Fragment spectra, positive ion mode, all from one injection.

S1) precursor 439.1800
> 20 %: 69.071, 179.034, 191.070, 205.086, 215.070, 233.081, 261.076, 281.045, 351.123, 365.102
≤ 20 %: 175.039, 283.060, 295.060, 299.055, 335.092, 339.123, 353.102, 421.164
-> Likely metal adduct ion. Retention time: 46.7 min.

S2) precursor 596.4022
> 20 %: 297.242 [C18H33O3+], 323.233 [C18H31N2O3+]
≤ 20 %: 72.082 [C4H10N+], 86.097 [C5H12N+], 89.060, 133.086, 161.092 [C6H13N2O3+], 185.129 [C9H17N2O2+], 213.160 [C11H21N2O2+], 224.165 [C13H22NO2+], 242.175, 323.258, 341.243 [C18H33N2O4+], 341.268, 412.281 [C21H38N3O5+], 436.317 [C24H42N3O4+], 454.327 [C24H44N3O5+], 525.365 [C27H49N4O6+ (C3H5NO lost)]
-> Ion C30H54N5O7+, likely [M+H]+ of C30H53N5O7; structure open. Retention time: 47.0 min.

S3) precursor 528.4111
> 20 %: 85.102 [C6H13+], 89.060 [C4H9O2+], 133.086 [C6H13O3+], 177.112 [C8H17O4+]
≤ 20 %: 57.071 [C4H9+], 71.086 [C5H11+], 73.065 [C4H9O+], 87.045 [C4H7O2+], 99.117, 117.091 [C6H13O2+], 141.164 [C10H21+], 185.190 [C12H25O+], 221.138, 229.216 [C14H29O2+], 273.242 [C16H33O3+], 283.175, 371.227 [C16H35O9+], 511.383
-> Likely CCCCCCCCCCOCCOCCOCCOCCOCCOCCOCCOCCO or a close isomer (C26H54O9, [M+NH4]+). Class: Organooxygen compounds. Retention time: 46.8 min.
Ranked candidates for C26H54O9 [M+NH4]+: CCCCCCCCCCOCCOCCOCCOCCOCCOCCOCCOCCO (71%); none of these (29%)

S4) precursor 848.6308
> 20 %: 59.050 [C3H7O+], 117.091 [C6H13O2+], 175.133 [C9H19O3+]
≤ 20 %: 87.045, 89.060 [C4H9O2+ from *COC(C)CO], 99.081 [C6H11O+], 101.097, 115.076 [C6H11O2+], 233.175 [C12H25O4+]
-> Likely CC(O)COC(C)COC(C)COC(C)COC(C)COC(C)COC(C)COC(C)COC(C)COC(C)COC(C)COC(C)COC(C)COC(C)CO (C42H86O15, [M+NH4]+). Retention time: 46.8 min.
Ranked candidates for C42H86O15 [M+NH4]+: CC(O)COC(C)COC(C)COC(C)COC(C)COC(C)COC(C)COC(C)COC(C)COC(C)COC(C)COC(C)COC(C)COC(C)CO (79%); none of these (21%)

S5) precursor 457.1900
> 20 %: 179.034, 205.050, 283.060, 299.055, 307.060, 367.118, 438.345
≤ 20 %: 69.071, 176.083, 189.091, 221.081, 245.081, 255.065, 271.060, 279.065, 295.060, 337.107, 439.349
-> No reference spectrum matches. Formula: undetermined. By mass alone: 69.071 C5H9+. Retention time: 46.6 min.

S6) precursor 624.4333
> 20 %: 72.081 [C4H10N+], 86.097 [C5H12N+], 185.129 [C9H17N2O2+], 351.264, 369.275 [C20H37N2O4+], 464.348 [C26H46N3O4+], 482.359 [C26H48N3O5+]
≤ 20 %: 161.092 [C6H13N2O3+], 213.160 [C11H21N2O2+], 252.196 [C15H26NO2+], 270.206 [C15H28NO3+], 274.176 [C12H24N3O4+], 323.269 [C19H35N2O2+], 412.280 [C21H38N3O5+], 440.312 [C23H42N3O5+], 466.328 [C25H44N3O5+], 483.355 [C25H47N4O5+], 553.396 [C29H53N4O6+ (C3H5NO lost)]
-> [M+H]+ of C32H57N5O7; a weak lead is emericellamide F, CCCCCCCCC(C)C1CC(=O)NCC(=O)NC(C(C)C)C(=O)NC(CC(C)C)C(=O)NC(C)C(=O)NC(C)C(=O)O1 or something close to it. Retention time: 46.9 min.
Ranked candidates for C32H57N5O7 [M+H]+: emericellamide F, CCCCCCCCC(C)C1CC(=O)NCC(=O)NC(C(C)C)C(=O)NC(CC(C)C)C(=O)NC(C)C(=O)NC(C)C(=O)O1 (24%); emericellamide E, CCCCCCCCCC1OC(=O)C(C)NC(=O)C(C)NC(=O)C(CC(C)C)NC(=O)C(C(C)C)NC(=O)CNC(=O)C1C (11%); none of these (65%)

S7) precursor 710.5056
> 20 %: 89.060 [C4H9O2+], 133.086 [C6H13O3+], 305.247 [C20H33O2+], 323.258 [C20H35O3+]
≤ 20 %: 87.045 [C4H7O2+], 177.112 [C8H17O4+], 184.073, 243.211 [C18H27+], 261.221 [C18H29O+], 269.211 [C16H29O3+], 283.227 [C17H31O3+], 297.242 [C18H33O3+], 321.242 [C20H33O3+], 322.246, 324.262, 349.274 [C22H37O3+], 367.284 [C22H39O4+], 393.300
-> Ion C36H72NO12+, likely [M+NH4]+ of C36H68O12; structure open. Retention time: 47.1 min.

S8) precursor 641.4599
> 20 %: 72.082 [C4H10N+], 86.097 [C5H12N+], 297.242 [C18H33O3+], 351.264 [C20H35N2O3+], 369.275 [C20H37N2O4+], 464.348 [C26H46N3O4+], 482.359, 553.396 [C29H53N4O6+ (C3H8N2O lost)]
≤ 20 %: 161.092 [C6H13N2O3+], 185.129 [C9H17N2O2+], 213.160 [C11H21N2O2+], 274.176 [C12H24N3O4+], 440.312 [C23H42N3O5+], 511.349 [C26H47N4O6+], 535.385, 579.412 [C31H55N4O6+ (CH6N2O lost)], 596.438 [C31H58N5O6+ (CH3NO lost)], 624.433 [C32H58N5O7+ (NH3 lost)]
-> Ion C32H61N6O7+, likely [M+NH4]+ of C32H57N5O7; structure open. Retention time: 46.8 min.
Ranked candidates for C32H57N5O7 [M+NH4]+: emericellamide F, CCCCCCCCC(C)C1CC(=O)NCC(=O)NC(C(C)C)C(=O)NC(CC(C)C)C(=O)NC(C)C(=O)NC(C)C(=O)O1 (7%); emericellamide E, CCCCCCCCCC1OC(=O)C(C)NC(=O)C(C)NC(=O)C(CC(C)C)NC(=O)C(C(C)C)NC(=O)CNC(=O)C1C (3%); none of these (90%)

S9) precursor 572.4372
> 20 %: 85.102 [C6H13+], 89.060 [C4H9O2+], 133.086 [C6H13O3+], 177.112 [C8H17O4+]
≤ 20 %: 57.071 [C4H9+], 71.086 [C5H11+], 73.066 [C4H9O+], 87.045 [C4H7O2+], 99.117, 117.091 [C6H13O2+], 141.164 [C10H21+], 185.190 [C12H25O+], 221.138 [C10H21O5+], 229.216 [C14H29O2+], 273.242 [C16H33O3+], 317.211, 415.254
-> [M+NH4]+ of C28H58O10; a weak lead is CCCCCCCCCCOCCOCCOCCOCCOCCOCCOCCOCCOCCO or something close to it. Retention time: 46.5 min.
Ranked candidates for C28H58O10 [M+NH4]+: CCCCCCCCCCOCCOCCOCCOCCOCCOCCOCCOCCOCCO (54%); CC(C)CCCCCCCOCCOCCOCCOCCOCCOCCOCCOCCOCCO (4%); none of these (42%)

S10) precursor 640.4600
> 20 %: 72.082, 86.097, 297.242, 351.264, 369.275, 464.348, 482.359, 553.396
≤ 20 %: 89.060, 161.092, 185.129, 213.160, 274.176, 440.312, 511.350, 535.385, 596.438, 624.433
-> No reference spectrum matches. Formula: undetermined. By mass alone: 161.092 C6H13N2O3+, 89.060 C4H9O2+, 86.097 C5H12N+, 72.082 C4H10N+. Commonly read as 86.097 (leucine or isoleucine immonium), though other structures fit. Retention time: 46.5 min.

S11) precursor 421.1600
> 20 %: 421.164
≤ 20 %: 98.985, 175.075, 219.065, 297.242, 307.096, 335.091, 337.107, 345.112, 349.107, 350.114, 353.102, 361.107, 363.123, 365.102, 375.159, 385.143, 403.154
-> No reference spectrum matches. Formula: undetermined. Retention time: 46.8 min.

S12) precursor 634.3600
> 20 %: 86.097 [C5H12N+], 154.086 [C8H12NO2+], 213.160 [C11H21N2O2+], 235.144 [C13H19N2O2+], 263.139 [C14H19N2O3+], 277.155 [C15H21N2O3+], 304.165 [C16H22N3O3+], 354.145 [C19H20N3O4+], 376.223 [C20H30N3O4+], 453.213 [C24H29N4O5+]
≤ 20 %: 72.081 [C4H10N+], 131.118 [C6H15N2O+], 136.076 [C8H10NO+], 142.086 [C7H12NO2+], 174.055 [C10H8NO2+], 185.165 [C10H21N2O+], 332.161 [C17H22N3O4+], 454.352
-> Ion C35H48N5O6+, likely [M+H]+ of C35H47N5O6; structure open. A better scan would help confirm this. Retention time: 46.6 min.

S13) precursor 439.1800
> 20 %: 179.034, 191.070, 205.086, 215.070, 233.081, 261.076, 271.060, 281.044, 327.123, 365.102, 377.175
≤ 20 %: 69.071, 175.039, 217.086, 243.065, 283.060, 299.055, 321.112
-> Likely metal adduct ion. Retention time: 46.9 min.

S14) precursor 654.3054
> 20 %: 72.081 [C4H10N+], 174.055, 199.144 [C10H19N2O2+], 269.105, 290.150 [C15H20N3O3+], 297.100, 366.121, 396.168, 487.174 [C24H28ClN4O5+]
≤ 20 %: 117.103 [C5H13N2O+], 146.060 [C9H8NO+], 170.037 [C8H9ClNO+], 171.149 [C9H19N2O+], 242.117, 371.079, 388.106 [C19H19ClN3O4+], 394.116, 465.190 [C22H30ClN4O5+]
-> Ion formula probably C34H45ClN5O6+. Retention time: 46.5 min.

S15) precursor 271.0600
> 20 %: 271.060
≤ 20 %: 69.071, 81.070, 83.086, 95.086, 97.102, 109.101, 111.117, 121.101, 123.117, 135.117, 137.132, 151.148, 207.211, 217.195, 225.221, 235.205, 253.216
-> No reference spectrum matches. Formula: undetermined. By mass alone: 83.086 C6H11+, 81.070 C6H9+, 69.071 C5H9+. Retention time: 46.8 min.

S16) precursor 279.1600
> 20 %: 149.023 [C8H5O3+]
≤ 20 %: 57.071 [C4H9+], 67.055 [C5H7+], 81.071 [C6H9+], 95.086 [C7H11+], 109.102 [C8H13+], 123.117 [C9H15+], 137.133 [C10H17+], 150.027, 157.050, 158.053, 167.034, 173.133
-> Ion C16H23O4+, likely [M+H]+ of C16H22O4; structure open. Retention time: 46.7 min.
Ranked candidates for C16H22O4 [M+H]+: Dibutyl phthalate, CCCCOC(=O)c1ccccc1C(=O)OCCCC (30%); Diisobutyl phthalate, CC(C)COC(=O)c1ccccc1C(=O)OCC(C)C (6%); none of these (64%)

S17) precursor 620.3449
> 20 %: 72.081 [C4H10N+], 235.144 [C13H19N2O2+], 263.139 [C14H19N2O3+], 290.150 [C15H20N3O3+], 321.242 [C20H33O3+], 332.160 [C17H22N3O4+], 362.207 [C19H28N3O4+]
≤ 20 %: 117.103 [C5H13N2O+], 133.086, 136.076 [C8H10NO+], 174.055 [C10H8NO2+], 199.144 [C10H19N2O2+], 242.117 [C15H16NO2+], 259.206 [C18H27O+], 303.232 [C20H31O2+], 354.145 [C19H20N3O4+], 360.155 [C18H22N3O5+], 453.213 [C24H29N4O5+]
-> Ion C34H46N5O6+, likely [M+H]+ of C34H45N5O6; structure open. Class: Carboxylic acids and derivatives. Retention time: 46.8 min.
Ranked candidates for C34H45N5O6 [M+H]+: C=CC(C)(C)Nc1ccccc1C(=O)CC1NC(=O)C(C(C)C)NC(=O)C(C(C)C)NC(=O)C(Cc2ccc(O)cc2)NC1=O (in silico) (12%); none of these (88%)

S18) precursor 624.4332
> 20 %: 72.082 [C4H10N+], 86.097 [C5H12N+], 185.129 [C9H17N2O2+], 351.264 [C20H35N2O3+], 369.275 [C20H37N2O4+], 464.348 [C26H46N3O4+], 482.359 [C26H48N3O5+]
≤ 20 %: 161.092 [C6H13N2O3+], 213.160 [C11H21N2O2+], 252.196 [C15H26NO2+], 270.206 [C15H28NO3+], 274.176 [C12H24N3O4+], 323.269 [C19H35N2O2+], 412.281 [C21H38N3O5+], 412.317 [C22H42N3O4+], 440.312 [C23H42N3O5+], 483.355 [C25H47N4O5+], 553.397 [C29H53N4O6+ (C3H5NO lost)]
-> [M+H]+ of C32H57N5O7; a weak lead is emericellamide F, CCCCCCCCC(C)C1CC(=O)NCC(=O)NC(C(C)C)C(=O)NC(CC(C)C)C(=O)NC(C)C(=O)NC(C)C(=O)O1 or something close to it. Retention time: 46.6 min.
Ranked candidates for C32H57N5O7 [M+H]+: emericellamide F, CCCCCCCCC(C)C1CC(=O)NCC(=O)NC(C(C)C)C(=O)NC(CC(C)C)C(=O)NC(C)C(=O)NC(C)C(=O)O1 (24%); emericellamide E, CCCCCCCCCC1OC(=O)C(C)NC(=O)C(C)NC(=O)C(CC(C)C)NC(=O)C(C(C)C)NC(=O)CNC(=O)C1C (11%); none of these (65%)

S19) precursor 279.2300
> 20 %: 67.055 [C5H7+], 81.070 [C6H9+], 95.086 [C7H11+], 109.101 [C8H13+], 123.117 [C9H15+], 149.023, 279.232 [precursor]
≤ 20 %: 57.071 [C4H9+], 121.101 [C9H13+], 135.117 [C10H15+], 137.133 [C10H17+], 149.132 [C11H17+], 151.148 [C11H19+], 159.117, 173.133, 195.138 [C12H19O2+ (C6H12 lost)], 209.154 [C13H21O2+ (C5H10 lost)], 261.221 [C18H29O+ (H2O lost)]
-> Ion formula probably C18H31O2+. Retention time: 46.8 min.

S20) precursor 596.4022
> 20 %: 297.242 [C18H33O3+]
≤ 20 %: 72.081 [C4H10N+], 86.097 [C5H12N+], 89.060, 133.086, 161.092 [C6H13N2O3+], 185.128 [C9H17N2O2+], 213.160, 224.164, 298.246, 323.233 [C18H31N2O3+], 323.258, 341.243 [C18H33N2O4+], 341.268, 412.281, 436.317 [C24H42N3O4+], 454.327 [C24H44N3O5+], 525.364
-> Ion C30H54N5O7+, likely [M+H]+ of C30H53N5O7; structure open. Retention time: 46.7 min.

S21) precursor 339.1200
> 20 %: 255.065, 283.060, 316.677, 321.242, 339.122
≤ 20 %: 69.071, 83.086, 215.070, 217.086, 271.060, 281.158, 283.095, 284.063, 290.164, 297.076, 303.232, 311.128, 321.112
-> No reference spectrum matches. Formula: undetermined. By mass alone: 83.086 C6H11+, 69.071 C5H9+. Retention time: 46.9 min.

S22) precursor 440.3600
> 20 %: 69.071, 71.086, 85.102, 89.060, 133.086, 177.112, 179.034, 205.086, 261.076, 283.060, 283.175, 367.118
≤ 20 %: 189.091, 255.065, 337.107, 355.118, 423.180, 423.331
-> Composition C22H50NO7+; not identified further. A better scan would help confirm this. Retention time: 46.7 min.

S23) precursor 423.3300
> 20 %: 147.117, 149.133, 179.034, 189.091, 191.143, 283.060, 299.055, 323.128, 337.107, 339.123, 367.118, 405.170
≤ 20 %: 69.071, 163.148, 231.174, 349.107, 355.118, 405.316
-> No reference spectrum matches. Formula: undetermined. By mass alone: 163.148 C12H19+, 149.133 C11H17+, 147.117 C11H15+, 69.071 C5H9+. Retention time: 46.6 min.

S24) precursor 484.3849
> 20 %: 85.102 [C6H13+], 89.060 [C4H9O2+], 133.086 [C6H13O3+], 177.112 [C8H17O4+]
≤ 20 %: 57.071 [C4H9+], 71.086 [C5H11+], 73.066 [C4H9O+], 99.117, 117.091 [C6H13O2+], 141.164 [C10H21+], 185.190 [C12H25O+], 221.138 [C10H21O5+], 229.216 [C14H29O2+], 239.149, 262.107, 273.242, 327.201 [C14H31O8+], 467.358 [C24H51O8+ (NH3 lost)]
-> [M+NH4]+ of C24H50O8; a weak lead is CCCCCCCCCCOCCOCCOCCOCCOCCOCCOCCO or something close to it. Retention time: 47.0 min.
Ranked candidates for C24H50O8 [M+NH4]+: CCCCCCCCCCOCCOCCOCCOCCOCCOCCOCCO (67%); none of these (33%)

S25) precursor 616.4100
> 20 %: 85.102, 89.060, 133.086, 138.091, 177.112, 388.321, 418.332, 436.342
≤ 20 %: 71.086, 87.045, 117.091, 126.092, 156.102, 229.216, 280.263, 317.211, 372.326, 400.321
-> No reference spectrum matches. Formula: undetermined. By mass alone: 117.091 C6H13O2+, 89.060 C4H9O2+, 87.045 C4H7O2+, 85.102 C6H13+, 71.086 C5H11+. Commonly read as 89.060 (polyethylene glycol unit), though other structures fit. Retention time: 46.6 min.

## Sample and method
Species: Aspergillus nidulans
MS platform: Q Exactive
Study design: Aspergillus nidulans wild type is compared with a strain in which the histone deacetylase RpdA is knocked down, to see how HDAC loss changes the secondary metabolome. Three biological replicates of each strain were extracted with organic solvent.
Preparation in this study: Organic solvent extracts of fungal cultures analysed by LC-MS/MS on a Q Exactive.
Genotype: wild type
Strain: FGSC A4
Extract: organic solvent extract
Title: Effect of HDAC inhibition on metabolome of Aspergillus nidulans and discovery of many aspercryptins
